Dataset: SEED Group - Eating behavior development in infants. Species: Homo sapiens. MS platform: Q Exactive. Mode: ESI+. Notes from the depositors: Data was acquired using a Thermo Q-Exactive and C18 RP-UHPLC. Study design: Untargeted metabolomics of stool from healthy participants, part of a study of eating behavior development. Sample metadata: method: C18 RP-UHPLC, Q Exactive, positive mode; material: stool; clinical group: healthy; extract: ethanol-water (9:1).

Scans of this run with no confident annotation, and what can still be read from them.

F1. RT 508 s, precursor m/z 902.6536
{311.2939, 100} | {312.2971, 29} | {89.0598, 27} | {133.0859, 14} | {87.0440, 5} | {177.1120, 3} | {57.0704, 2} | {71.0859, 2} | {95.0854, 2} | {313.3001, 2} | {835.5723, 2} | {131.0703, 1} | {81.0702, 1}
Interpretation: By mass alone: 89.0598 C4H9O2+. Commonly read as 89.0598 (polyethylene glycol unit), though other structures fit. No confident formula. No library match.

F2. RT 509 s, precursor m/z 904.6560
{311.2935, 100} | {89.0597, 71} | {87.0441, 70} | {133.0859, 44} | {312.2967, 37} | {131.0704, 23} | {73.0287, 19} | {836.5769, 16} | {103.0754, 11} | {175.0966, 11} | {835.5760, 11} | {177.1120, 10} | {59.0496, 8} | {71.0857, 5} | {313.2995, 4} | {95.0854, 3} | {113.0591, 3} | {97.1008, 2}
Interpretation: By mass alone: 131.0704 C6H11O3+, 103.0754 C5H11O2+, 89.0597 C4H9O2+, 87.0441 C4H7O2+, 73.0287 C3H5O2+, 59.0496 C3H7O+. Commonly read as 89.0597 (polyethylene glycol unit), though other structures fit. No confident formula. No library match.

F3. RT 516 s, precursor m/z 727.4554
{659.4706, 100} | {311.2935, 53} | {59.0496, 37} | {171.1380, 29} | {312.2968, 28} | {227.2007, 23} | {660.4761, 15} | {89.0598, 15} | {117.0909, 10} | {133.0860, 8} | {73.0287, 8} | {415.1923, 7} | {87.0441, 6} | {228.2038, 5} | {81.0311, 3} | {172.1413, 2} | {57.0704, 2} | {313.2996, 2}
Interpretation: By mass alone: 171.1380 C10H19O2+, 117.0909 C6H13O2+, 89.0598 C4H9O2+, 87.0441 C4H7O2+, 73.0287 C3H5O2+, 59.0496 C3H7O+. Commonly read as 89.0598 (polyethylene glycol unit), though other structures fit. No confident formula. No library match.
